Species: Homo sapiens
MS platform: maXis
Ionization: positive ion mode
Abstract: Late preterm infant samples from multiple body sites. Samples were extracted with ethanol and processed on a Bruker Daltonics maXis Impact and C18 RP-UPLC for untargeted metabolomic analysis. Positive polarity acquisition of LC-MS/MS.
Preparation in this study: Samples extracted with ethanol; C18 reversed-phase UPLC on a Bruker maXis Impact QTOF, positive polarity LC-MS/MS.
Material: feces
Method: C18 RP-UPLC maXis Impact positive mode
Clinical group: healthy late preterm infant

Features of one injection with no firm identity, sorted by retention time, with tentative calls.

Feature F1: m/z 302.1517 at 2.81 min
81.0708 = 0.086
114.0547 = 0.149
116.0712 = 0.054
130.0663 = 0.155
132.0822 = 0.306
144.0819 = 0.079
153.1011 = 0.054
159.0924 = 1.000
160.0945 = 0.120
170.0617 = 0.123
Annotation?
Likely trp-pro, NC(Cc1c[nH]c2ccccc12)C(=O)N1CCCC1C(=O)O or a close isomer (C16H19N3O3, [M+H]+). Likely class: Carboxylic acids and derivatives. (p = 0.81).
Candidates for C16H19N3O3 [M+H]+, with the chance of each: trp-pro, NC(Cc1c[nH]c2ccccc12)C(=O)N1CCCC1C(=O)O (0.81); something else (0.19)
Assigned peaks: 81.0708 = C6H9+; 114.0547 = C5H8NO2+; 116.0712 = C5H10NO2+; 130.0663 = C9H8N+; 132.0822 = C9H10N+; 144.0819 = C10H10N+; 153.1011 = C8H13N2O+; 159.0924 = C10H11N2+; 170.0617 = C11H8NO+

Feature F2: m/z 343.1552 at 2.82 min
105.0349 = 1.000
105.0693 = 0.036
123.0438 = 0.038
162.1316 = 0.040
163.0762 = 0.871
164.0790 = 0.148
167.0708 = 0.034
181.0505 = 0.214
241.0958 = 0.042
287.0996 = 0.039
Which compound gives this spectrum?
Ion C20H23O5+, likely [M+H]+ of C20H22O5; structure open. (p = 0.79).
Candidates for C20H22O5 [M+H]+, with the chance of each: Di(propylene glycol) dibenzoate, CC(COCC(C)OC(=O)c1ccccc1)OC(=O)c1ccccc1 (0.30); 2-(2-benzoyloxypropoxy)propyl benzoate, CC(COC(=O)c1ccccc1)OCC(C)OC(=O)c1ccccc1 (0.16); 3-(3-benzoyloxypropoxy)propyl benzoate, O=C(OCCCOCCCOC(=O)c1ccccc1)c1ccccc1 (0.12); 2-(1-benzoyloxypropan-2-yloxy)propyl benzoate, CC(COC(=O)c1ccccc1)OC(C)COC(=O)c1ccccc1 (0.08); something else (0.34)
Assigned peaks: 105.0349 = C7H5O+; 163.0762 = C10H11O2+; 181.0505 = C9H9O4+

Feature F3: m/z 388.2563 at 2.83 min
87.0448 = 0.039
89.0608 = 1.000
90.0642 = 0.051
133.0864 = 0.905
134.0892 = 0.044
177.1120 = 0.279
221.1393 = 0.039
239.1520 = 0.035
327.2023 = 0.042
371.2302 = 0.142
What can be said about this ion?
[M+NH4]+ of C16H34O9, probably Octaethylene glycol, OCCOCCOCCOCCOCCOCCOCCOCCO. Likely class: Organooxygen compounds. (p = 0.89).
Candidates for C16H34O9 [M+NH4]+, with the chance of each: Octaethylene glycol, OCCOCCOCCOCCOCCOCCOCCOCCO (0.89); something else (0.11)
Assigned peaks: 89.0608 = C4H9O2+ (*CCOCCO); 133.0864 = C6H13O3+ (*CCOCCOCCO); 177.1120 = C8H17O4+ (*CCOCCOCCOCCO); 327.2023 = C14H31O8+ (*OCCOCCOCCOCCOCCOCCOCCO); 371.2302 = C16H35O9+ (NH3 lost)

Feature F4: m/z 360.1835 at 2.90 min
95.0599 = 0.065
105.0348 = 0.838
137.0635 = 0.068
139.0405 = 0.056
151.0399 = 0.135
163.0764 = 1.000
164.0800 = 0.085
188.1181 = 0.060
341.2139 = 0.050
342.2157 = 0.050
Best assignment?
[M+NH4]+ of C20H22O5; best candidate, uncertain: Di(propylene glycol) dibenzoate, CC(COCC(C)OC(=O)c1ccccc1)OC(=O)c1ccccc1. Likely class: Benzene and substituted derivatives. (p = 0.60).
Candidates for C20H22O5 [M+NH4]+, with the chance of each: Di(propylene glycol) dibenzoate, CC(COCC(C)OC(=O)c1ccccc1)OC(=O)c1ccccc1 (0.60); 2-(2-benzoyloxypropoxy)propyl benzoate, CC(COC(=O)c1ccccc1)OCC(C)OC(=O)c1ccccc1 (0.14); 2-(1-benzoyloxypropan-2-yloxy)propyl benzoate, CC(COC(=O)c1ccccc1)OC(C)COC(=O)c1ccccc1 (0.06); 3-(3-benzoyloxypropoxy)propyl benzoate, O=C(OCCCOCCCOC(=O)c1ccccc1)c1ccccc1 (0.04); something else (0.16)
Assigned peaks: 105.0348 = C7H5O+; 139.0405 = C7H7O3+; 151.0399 = C8H7O3+; 163.0764 = C10H11O2+

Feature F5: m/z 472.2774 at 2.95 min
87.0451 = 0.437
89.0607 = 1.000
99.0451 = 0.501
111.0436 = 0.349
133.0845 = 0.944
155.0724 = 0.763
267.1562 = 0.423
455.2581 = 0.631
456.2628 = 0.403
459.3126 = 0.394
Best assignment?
Best ion formula, uncertain: C20H42NO11+. This scan alone may not settle the call. (p = 0.88).
Assigned peaks: 87.0451 = C4H7O2+; 89.0607 = C4H9O2+; 99.0451 = C5H7O2+; 111.0436 = C6H7O2+; 133.0845 = C6H13O3+; 155.0724 = C8H11O3+

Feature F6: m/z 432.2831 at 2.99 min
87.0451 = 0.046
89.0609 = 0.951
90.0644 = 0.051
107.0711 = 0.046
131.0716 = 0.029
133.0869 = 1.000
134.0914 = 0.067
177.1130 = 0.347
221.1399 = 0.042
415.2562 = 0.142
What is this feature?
[M+NH4]+ of C18H38O10, probably Nonaethylene glycol, OCCOCCOCCOCCOCCOCCOCCOCCOCCO. Likely class: Organooxygen compounds. (p = 0.88).
Candidates for C18H38O10 [M+NH4]+, with the chance of each: Nonaethylene glycol, OCCOCCOCCOCCOCCOCCOCCOCCOCCO (0.88); something else (0.12)
Assigned peaks: 87.0451 = C4H7O2+; 89.0609 = C4H9O2+ (*CCOCCO); 107.0711 = C4H11O3+ (*OCCOCCO); 133.0869 = C6H13O3+ (*CCOCCOCCO); 177.1130 = C8H17O4+ (*CCOCCOCCOCCO); 221.1399 = C10H21O5+ (*CCOCCOCCOCCOCCO); 415.2562 = C18H39O10+ (NH3 lost)

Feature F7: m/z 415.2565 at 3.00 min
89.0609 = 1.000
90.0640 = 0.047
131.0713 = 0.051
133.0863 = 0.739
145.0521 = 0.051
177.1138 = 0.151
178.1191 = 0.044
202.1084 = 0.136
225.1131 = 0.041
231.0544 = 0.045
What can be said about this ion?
[M+H]+ of C18H38O10, probably Nonaethylene glycol, OCCOCCOCCOCCOCCOCCOCCOCCOCCO. Likely class: Organooxygen compounds. (p = 0.78).
Candidates for C18H38O10 [M+H]+, with the chance of each: Nonaethylene glycol, OCCOCCOCCOCCOCCOCCOCCOCCOCCO (0.78); something else (0.22)
Assigned peaks: 89.0609 = C4H9O2+ (*CCOCCO); 131.0713 = C6H11O3+; 133.0863 = C6H13O3+ (*CCOCCOCCO); 177.1138 = C8H17O4+ (*CCOCCOCCOCCO); 225.1131 = C12H17O4+

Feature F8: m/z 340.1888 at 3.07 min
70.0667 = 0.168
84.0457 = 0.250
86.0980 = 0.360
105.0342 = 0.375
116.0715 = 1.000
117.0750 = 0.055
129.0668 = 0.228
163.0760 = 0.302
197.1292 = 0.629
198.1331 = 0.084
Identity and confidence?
Ion C16H26N3O5+, likely [M+H]+ of C16H25N3O5; structure open. (p = 0.75).
Candidates for C16H25N3O5 [M+H]+, with the chance of each: CCC(C)C(NC(=O)C1CCC(=O)N1)C(=O)N1CCCC1C(=O)O (0.33); CC(C)CC(NC(=O)C1CCC(=O)N1)C(=O)N1CCCC1C(=O)O (0.09); something else (0.58)
Assigned peaks: 70.0667 = C4H8N+; 84.0457 = C4H6NO+; 86.0980 = C5H12N+; 105.0342 = C7H5O+; 116.0715 = C5H10NO2+; 129.0668 = C5H9N2O2+; 163.0760 = C10H11O2+; 197.1292 = C10H17N2O2+

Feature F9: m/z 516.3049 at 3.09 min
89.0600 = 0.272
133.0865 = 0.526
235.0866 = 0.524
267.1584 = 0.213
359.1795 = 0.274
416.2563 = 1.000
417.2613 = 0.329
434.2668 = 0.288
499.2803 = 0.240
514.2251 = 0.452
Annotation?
Best ion formula, uncertain: C22H46NO12+. This scan alone may not settle the call. (p = 0.74).
Assigned peaks: 89.0600 = C4H9O2+; 133.0865 = C6H13O3+; 267.1584 = C15H23O4+; 499.2803 = C22H43O12+ (NH3 lost)

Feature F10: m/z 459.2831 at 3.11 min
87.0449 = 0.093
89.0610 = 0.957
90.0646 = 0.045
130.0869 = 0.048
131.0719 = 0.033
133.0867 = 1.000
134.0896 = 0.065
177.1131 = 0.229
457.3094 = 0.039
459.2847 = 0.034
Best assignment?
[M+H]+ of C20H42O11, probably decaethylene glycol, OCCOCCOCCOCCOCCOCCOCCOCCOCCOCCO. Likely class: Organooxygen compounds. (p = 0.89).
Candidates for C20H42O11 [M+H]+, with the chance of each: decaethylene glycol, OCCOCCOCCOCCOCCOCCOCCOCCOCCOCCO (0.89); something else (0.11)
Assigned peaks: 87.0449 = C4H7O2+; 89.0610 = C4H9O2+ (*CCOCCO); 133.0867 = C6H13O3+ (*CCOCCOCCO); 177.1131 = C8H17O4+ (*CCOCCOCCOCCO); 459.2847 = C20H43O11+ (precursor)

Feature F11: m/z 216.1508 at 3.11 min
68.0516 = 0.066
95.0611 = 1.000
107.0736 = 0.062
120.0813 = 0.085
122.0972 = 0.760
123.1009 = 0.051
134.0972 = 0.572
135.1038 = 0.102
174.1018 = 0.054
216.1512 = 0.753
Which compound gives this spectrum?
Ion C13H18N3+, likely [M+H]+ of C13H17N3; structure open. (p = 0.71).
Assigned peaks: 95.0611 = C5H7N2+; 120.0813 = C8H10N+ (C5H8N2 lost); 122.0972 = C8H12N+ (C5H6N2 lost); 134.0972 = C9H12N+ (C4H6N2 lost); 174.1018 = C10H12N3+ (C3H6 lost); 216.1512 = C13H18N3+ (precursor)

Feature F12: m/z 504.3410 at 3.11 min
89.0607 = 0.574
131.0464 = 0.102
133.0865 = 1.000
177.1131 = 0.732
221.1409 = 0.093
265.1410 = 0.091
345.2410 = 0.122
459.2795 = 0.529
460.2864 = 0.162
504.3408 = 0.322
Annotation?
Best ion formula, uncertain: C22H50NO11+. (p = 0.65).
Candidates for C22H46O11 [M+NH4]+, with the chance of each: CCOCCOCCOCCOCCOCCOCCOCCOCCOCCOCCO (0.30); something else (0.70)
Assigned peaks: 89.0607 = C4H9O2+; 133.0865 = C6H13O3+; 177.1131 = C8H17O4+; 221.1409 = C10H21O5+; 265.1410 = C15H21O4+; 459.2795 = C20H43O11+ (C2H7N lost); 504.3408 = C22H50NO11+ (precursor)

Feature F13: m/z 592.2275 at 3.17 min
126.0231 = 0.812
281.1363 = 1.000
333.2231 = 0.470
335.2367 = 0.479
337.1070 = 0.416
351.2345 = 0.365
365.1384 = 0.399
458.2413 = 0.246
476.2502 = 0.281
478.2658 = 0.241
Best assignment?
Best ion formula, uncertain: C26H42NO10S2+. Likely class: Steroids and steroid derivatives. (p = 0.88).
Assigned peaks: 126.0231 = C2H8NO3S+; 335.2367 = C24H31O+; 478.2658 = C22H40NO10+

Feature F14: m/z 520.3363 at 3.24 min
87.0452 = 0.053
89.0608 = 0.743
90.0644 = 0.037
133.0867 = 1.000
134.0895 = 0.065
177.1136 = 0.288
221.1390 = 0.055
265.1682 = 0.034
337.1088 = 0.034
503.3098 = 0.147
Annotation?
[M+NH4]+ of C22H46O12, probably undecaethylene glycol, OCCOCCOCCOCCOCCOCCOCCOCCOCCOCCOCCO. Likely class: Organooxygen compounds. (p = 0.85).
Candidates for C22H46O12 [M+NH4]+, with the chance of each: undecaethylene glycol, OCCOCCOCCOCCOCCOCCOCCOCCOCCOCCOCCO (0.85); something else (0.15)
Assigned peaks: 87.0452 = C4H7O2+; 89.0608 = C4H9O2+ (*CCOCCO); 133.0867 = C6H13O3+ (*CCOCCOCCO); 177.1136 = C8H17O4+ (*CCOCCOCCOCCO); 221.1390 = C10H21O5+ (*CCOCCOCCOCCOCCO); 503.3098 = C22H47O12+ (NH3 lost)

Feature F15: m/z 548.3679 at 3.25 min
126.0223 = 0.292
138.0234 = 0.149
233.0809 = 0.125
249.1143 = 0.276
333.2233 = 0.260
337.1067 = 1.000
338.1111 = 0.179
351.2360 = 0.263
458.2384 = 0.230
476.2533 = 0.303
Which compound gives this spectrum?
Best ion formula, uncertain: C24H54NO12+. This scan alone may not settle the call. Some main peaks are unassigned, so the spectrum may be mixed.

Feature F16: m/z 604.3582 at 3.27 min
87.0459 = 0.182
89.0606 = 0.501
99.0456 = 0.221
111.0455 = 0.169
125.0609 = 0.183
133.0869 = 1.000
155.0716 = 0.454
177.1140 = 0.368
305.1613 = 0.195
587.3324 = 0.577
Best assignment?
Ion C26H54NO14+, likely [M+NH4]+ of C26H50O14; structure open. This scan alone may not settle the call. (p = 0.87).
Assigned peaks: 87.0459 = C4H7O2+; 89.0606 = C4H9O2+; 99.0456 = C5H7O2+; 111.0455 = C6H7O2+; 125.0609 = C7H9O2+; 133.0869 = C6H13O3+; 155.0716 = C8H11O3+; 177.1140 = C8H17O4+; 305.1613 = C14H25O7+; 587.3324 = C26H51O14+ (NH3 lost)

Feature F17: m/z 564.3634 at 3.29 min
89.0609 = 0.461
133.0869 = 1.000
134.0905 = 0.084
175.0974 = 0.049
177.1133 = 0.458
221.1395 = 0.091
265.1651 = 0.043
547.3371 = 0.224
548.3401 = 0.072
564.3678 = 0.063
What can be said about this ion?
[M+NH4]+ of C24H50O13; a weak lead is dodecaethylene glycol, OCCOCCOCCOCCOCCOCCOCCOCCOCCOCCOCCOCCO or something close to it. This scan alone may not settle the call. (p = 0.54).
Candidates for C24H50O13 [M+NH4]+, with the chance of each: dodecaethylene glycol, OCCOCCOCCOCCOCCOCCOCCOCCOCCOCCOCCOCCO (0.33); something else (0.67)
Assigned peaks: 89.0609 = C4H9O2+; 133.0869 = C6H13O3+; 175.0974 = C8H15O4+; 177.1133 = C8H17O4+; 221.1395 = C10H21O5+; 265.1651 = C12H25O6+; 547.3371 = C24H51O13+ (NH3 lost)

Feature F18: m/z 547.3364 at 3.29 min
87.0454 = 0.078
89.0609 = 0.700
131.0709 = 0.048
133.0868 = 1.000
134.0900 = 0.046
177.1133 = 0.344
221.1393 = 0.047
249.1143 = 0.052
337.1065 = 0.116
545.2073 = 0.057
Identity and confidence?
[M+H]+ of C24H50O13, probably dodecaethylene glycol, OCCOCCOCCOCCOCCOCCOCCOCCOCCOCCOCCOCCO. Likely class: Organooxygen compounds. (p = 0.77).
Candidates for C24H50O13 [M+H]+, with the chance of each: dodecaethylene glycol, OCCOCCOCCOCCOCCOCCOCCOCCOCCOCCOCCOCCO (0.77); something else (0.23)
Assigned peaks: 87.0454 = C4H7O2+; 89.0609 = C4H9O2+ (*CCOCCO); 131.0709 = C6H11O3+; 133.0868 = C6H13O3+ (*CCOCCOCCO); 177.1133 = C8H17O4+ (*CCOCCOCCOCCO); 221.1393 = C10H21O5+ (*CCOCCOCCOCCOCCO); 249.1143 = C14H17O4+

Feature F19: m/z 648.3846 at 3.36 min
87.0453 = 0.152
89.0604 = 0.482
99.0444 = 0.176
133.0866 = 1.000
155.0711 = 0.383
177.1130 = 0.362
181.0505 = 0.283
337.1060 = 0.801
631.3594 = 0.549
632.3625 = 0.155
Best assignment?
Ion C28H58NO15+, likely [M+NH4]+ of C28H54O15; structure open. (p = 0.73).
Candidates for C28H54O15 [M+NH4]+, with the chance of each: O=C(O)CCCCC(=O)OCCOCCOCCOCCOCCOCCOCCOCCOCCOCCOCCO (0.04); OCCOCCOCCOCCOCCOCCOC1COC2C(OCCOCCOCCOCCOCCO)COC12 (in silico) (0.03); O=C(CCCCC(=O)OCCOCCOCCOCCOCCOCCO)OCCOCCOCCOCCOCCO (in silico) (0.03); something else (0.90)
Assigned peaks: 87.0453 = C4H7O2+; 89.0604 = C4H9O2+; 99.0444 = C5H7O2+; 133.0866 = C6H13O3+; 155.0711 = C8H11O3+; 177.1130 = C8H17O4+; 181.0505 = C9H9O4+; 631.3594 = C28H55O15+ (NH3 lost)

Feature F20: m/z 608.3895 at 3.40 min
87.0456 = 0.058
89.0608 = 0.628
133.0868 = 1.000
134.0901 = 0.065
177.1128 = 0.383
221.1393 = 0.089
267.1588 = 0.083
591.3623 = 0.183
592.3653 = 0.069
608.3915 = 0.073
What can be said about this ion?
[M+NH4]+ of C26H54O14, probably HO-PEG13-OH, OCCOCCOCCOCCOCCOCCOCCOCCOCCOCCOCCOCCOCCO. Likely class: Organooxygen compounds. (p = 0.86).
Candidates for C26H54O14 [M+NH4]+, with the chance of each: HO-PEG13-OH, OCCOCCOCCOCCOCCOCCOCCOCCOCCOCCOCCOCCOCCO (0.86); something else (0.14)
Assigned peaks: 87.0456 = C4H7O2+; 89.0608 = C4H9O2+ (*CCOCCO); 133.0868 = C6H13O3+ (*CCOCCOCCO); 177.1128 = C8H17O4+ (*CCOCCOCCOCCO); 221.1393 = C10H21O5+ (*CCOCCOCCOCCOCCO); 267.1588 = C15H23O4+; 591.3623 = C26H55O14+ (NH3 lost); 608.3915 = C26H58NO14+ (precursor)

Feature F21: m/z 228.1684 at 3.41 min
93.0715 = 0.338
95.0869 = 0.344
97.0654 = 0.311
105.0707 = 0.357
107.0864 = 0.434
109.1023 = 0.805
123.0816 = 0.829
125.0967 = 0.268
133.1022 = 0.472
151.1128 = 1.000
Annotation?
Ion C13H23O3+, likely [M+H]+ of C13H22O3; structure open. The selected precursor is its M+1 isotope peak. (p = 0.74)

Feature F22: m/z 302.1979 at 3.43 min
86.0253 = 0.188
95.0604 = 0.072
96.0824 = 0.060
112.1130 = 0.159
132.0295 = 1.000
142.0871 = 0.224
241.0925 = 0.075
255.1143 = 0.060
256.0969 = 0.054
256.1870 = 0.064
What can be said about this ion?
Best ion formula, uncertain: C15H28NO5+. (p = 0.60).
Assigned peaks: 86.0253 = C3H4NO2+; 96.0824 = C6H10N+; 112.1130 = C7H14N+; 132.0295 = C4H6NO4+; 142.0871 = C7H12NO2+

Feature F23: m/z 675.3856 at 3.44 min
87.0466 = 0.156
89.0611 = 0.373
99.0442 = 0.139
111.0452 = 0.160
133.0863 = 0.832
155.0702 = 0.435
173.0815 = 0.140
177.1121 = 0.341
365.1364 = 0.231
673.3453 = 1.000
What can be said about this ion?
Best ion formula, uncertain: C30H59O16+. This ion alone may not settle the call. (p = 0.65).
Assigned peaks: 89.0611 = C4H9O2+; 99.0442 = C5H7O2+; 111.0452 = C6H7O2+; 133.0863 = C6H13O3+; 155.0702 = C8H11O3+; 173.0815 = C8H13O4+; 177.1121 = C8H17O4+

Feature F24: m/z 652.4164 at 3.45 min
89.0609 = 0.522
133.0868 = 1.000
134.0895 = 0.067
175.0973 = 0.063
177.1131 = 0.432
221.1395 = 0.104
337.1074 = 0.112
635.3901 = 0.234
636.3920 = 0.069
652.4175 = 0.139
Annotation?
[M+NH4]+ of C28H58O15, probably HO-PEG14-OH, OCCOCCOCCOCCOCCOCCOCCOCCOCCOCCOCCOCCOCCOCCO. Likely class: Organooxygen compounds. (p = 0.86).
Candidates for C28H58O15 [M+NH4]+, with the chance of each: HO-PEG14-OH, OCCOCCOCCOCCOCCOCCOCCOCCOCCOCCOCCOCCOCCOCCO (0.86); something else (0.14)
Assigned peaks: 89.0609 = C4H9O2+ (*CCOCCO); 133.0868 = C6H13O3+ (*CCOCCOCCO); 175.0973 = C8H15O4+; 177.1131 = C8H17O4+ (*CCOCCOCCOCCO); 221.1395 = C10H21O5+ (*CCOCCOCCOCCOCCO); 635.3901 = C28H59O15+ (NH3 lost); 652.4175 = C28H62NO15+ (precursor)

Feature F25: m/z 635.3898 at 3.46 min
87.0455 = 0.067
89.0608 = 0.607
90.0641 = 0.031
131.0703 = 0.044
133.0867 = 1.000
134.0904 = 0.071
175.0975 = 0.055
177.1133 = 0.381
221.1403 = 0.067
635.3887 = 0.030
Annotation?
[M+H]+ of C28H58O15, probably HO-PEG14-OH, OCCOCCOCCOCCOCCOCCOCCOCCOCCOCCOCCOCCOCCOCCO. Likely class: Organooxygen compounds. (p = 0.81).
Candidates for C28H58O15 [M+H]+, with the chance of each: HO-PEG14-OH, OCCOCCOCCOCCOCCOCCOCCOCCOCCOCCOCCOCCOCCOCCO (0.81); something else (0.19)
Assigned peaks: 87.0455 = C4H7O2+; 89.0608 = C4H9O2+ (*CCOCCO); 131.0703 = C6H11O3+; 133.0867 = C6H13O3+ (*CCOCCOCCO); 175.0975 = C8H15O4+; 177.1133 = C8H17O4+ (*CCOCCOCCOCCO); 221.1403 = C10H21O5+ (*CCOCCOCCOCCOCCO); 635.3887 = C28H59O15+ (precursor)

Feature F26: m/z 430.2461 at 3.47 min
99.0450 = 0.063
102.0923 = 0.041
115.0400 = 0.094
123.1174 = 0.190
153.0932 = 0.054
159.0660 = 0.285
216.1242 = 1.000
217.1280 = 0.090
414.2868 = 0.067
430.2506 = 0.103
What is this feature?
[M+H]+ of C21H35NO8, probably COC(=O)CCC(=O)OCCN1C(C)(C)CC(OC(=O)CCC(=O)OC)CC1(C)C. (p = 0.76).
Candidates for C21H35NO8 [M+H]+, with the chance of each: COC(=O)CCC(=O)OCCN1C(C)(C)CC(OC(=O)CCC(=O)OC)CC1(C)C (0.76); something else (0.24)
Assigned peaks: 99.0450 = C5H7O2+; 102.0923 = C5H12NO+; 115.0400 = C5H7O3+ (*C(=O)CCC(=O)OC); 123.1174 = C9H15+; 153.0932 = C9H13O2+; 159.0660 = C7H11O4+ (*CCOC(=O)CCC(=O)OC); 216.1242 = C10H18NO4+

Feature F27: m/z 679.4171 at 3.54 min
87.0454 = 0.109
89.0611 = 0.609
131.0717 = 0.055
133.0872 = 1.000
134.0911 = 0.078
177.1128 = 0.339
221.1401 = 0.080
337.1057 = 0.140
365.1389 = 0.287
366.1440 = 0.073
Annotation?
[M+H]+ of C30H62O16; best candidate, uncertain: HO-PEG15-OH, OCCOCCOCCOCCOCCOCCOCCOCCOCCOCCOCCOCCOCCOCCOCCO. Likely class: Organooxygen compounds. (p = 0.61).
Candidates for C30H62O16 [M+H]+, with the chance of each: HO-PEG15-OH, OCCOCCOCCOCCOCCOCCOCCOCCOCCOCCOCCOCCOCCOCCOCCO (0.61); something else (0.39)
Assigned peaks: 87.0454 = C4H7O2+; 89.0611 = C4H9O2+; 131.0717 = C6H11O3+; 133.0872 = C6H13O3+; 177.1128 = C8H17O4+; 221.1401 = C10H21O5+

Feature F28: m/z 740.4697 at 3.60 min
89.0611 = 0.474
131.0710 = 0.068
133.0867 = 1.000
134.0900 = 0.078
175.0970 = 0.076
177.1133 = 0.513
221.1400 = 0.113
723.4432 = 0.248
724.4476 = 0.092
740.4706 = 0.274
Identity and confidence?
[M+NH4]+ of C32H66O17; best candidate, uncertain: HO-PEG16-OH, OCCOCCOCCOCCOCCOCCOCCOCCOCCOCCOCCOCCOCCOCCOCCOCCO. Likely class: Organooxygen compounds. (p = 0.69).
Candidates for C32H66O17 [M+NH4]+, with the chance of each: HO-PEG16-OH, OCCOCCOCCOCCOCCOCCOCCOCCOCCOCCOCCOCCOCCOCCOCCOCCO (0.69); something else (0.31)
Assigned peaks: 89.0611 = C4H9O2+; 131.0710 = C6H11O3+; 133.0867 = C6H13O3+; 175.0970 = C8H15O4+; 177.1133 = C8H17O4+; 221.1400 = C10H21O5+; 723.4432 = C32H67O17+ (NH3 lost); 740.4706 = C32H70NO17+ (precursor)

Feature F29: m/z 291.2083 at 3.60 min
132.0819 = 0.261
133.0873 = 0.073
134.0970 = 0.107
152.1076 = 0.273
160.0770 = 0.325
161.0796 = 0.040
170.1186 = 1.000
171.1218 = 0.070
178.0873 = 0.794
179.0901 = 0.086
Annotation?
Best ion formula, uncertain: C17H27N2O2+. This scan alone may not settle the call. (p = 0.75).
Assigned peaks: 132.0819 = C9H10N+; 134.0970 = C9H12N+; 152.1076 = C9H14NO+; 160.0770 = C10H10NO+; 170.1186 = C9H16NO2+; 178.0873 = C10H12NO2+

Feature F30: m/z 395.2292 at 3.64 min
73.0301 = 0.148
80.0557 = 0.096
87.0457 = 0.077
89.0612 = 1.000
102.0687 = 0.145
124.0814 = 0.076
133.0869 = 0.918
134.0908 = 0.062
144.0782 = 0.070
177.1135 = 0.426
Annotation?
Probably not a sample metabolite as such: magnesium adduct ion, MgC18H33N3O5+. (p = 0.52)

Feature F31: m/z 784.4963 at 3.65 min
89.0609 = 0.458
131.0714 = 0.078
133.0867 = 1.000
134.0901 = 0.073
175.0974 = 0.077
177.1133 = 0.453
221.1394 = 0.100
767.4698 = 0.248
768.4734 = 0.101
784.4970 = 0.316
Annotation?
[M+NH4]+ of C34H70O18, probably HO-PEG17-OH, OCCOCCOCCOCCOCCOCCOCCOCCOCCOCCOCCOCCOCCOCCOCCOCCOCCO. Likely class: Organooxygen compounds. (p = 0.81).
Candidates for C34H70O18 [M+NH4]+, with the chance of each: HO-PEG17-OH, OCCOCCOCCOCCOCCOCCOCCOCCOCCOCCOCCOCCOCCOCCOCCOCCOCCO (0.81); something else (0.19)
Assigned peaks: 89.0609 = C4H9O2+ (*CCOCCO); 131.0714 = C6H11O3+; 133.0867 = C6H13O3+ (*CCOCCOCCO); 175.0974 = C8H15O4+; 177.1133 = C8H17O4+ (*CCOCCOCCOCCO); 221.1394 = C10H21O5+ (*CCOCCOCCOCCOCCO); 767.4698 = C34H71O18+ (NH3 lost); 784.4970 = C34H74NO18+ (precursor)

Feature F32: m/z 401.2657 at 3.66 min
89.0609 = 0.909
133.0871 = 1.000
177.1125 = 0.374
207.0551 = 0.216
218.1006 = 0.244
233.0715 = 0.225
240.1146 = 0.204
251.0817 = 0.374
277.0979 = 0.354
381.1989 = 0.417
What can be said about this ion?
Best ion formula, uncertain: C25H37O4+. This scan alone may not settle the call. (p = 0.67)

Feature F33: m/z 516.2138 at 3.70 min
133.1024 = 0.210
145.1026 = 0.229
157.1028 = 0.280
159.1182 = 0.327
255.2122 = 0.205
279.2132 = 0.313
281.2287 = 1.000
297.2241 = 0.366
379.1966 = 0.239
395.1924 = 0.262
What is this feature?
Best ion formula, uncertain: C24H38NO7S2+. This scan alone may not settle the call. (p = 0.60).
Assigned peaks: 133.1024 = C10H13+; 145.1026 = C11H13+; 157.1028 = C12H13+; 159.1182 = C12H15+

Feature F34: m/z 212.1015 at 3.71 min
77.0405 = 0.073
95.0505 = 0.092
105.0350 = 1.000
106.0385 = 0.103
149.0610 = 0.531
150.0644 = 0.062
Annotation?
[M+H]+ of C11H14O4; best candidate, uncertain: 2-(2-Hydroxyethoxy)ethyl benzoate, O=C(OCCOCCO)c1ccccc1. The selected precursor is its M+1 isotope peak. (p = 0.58)
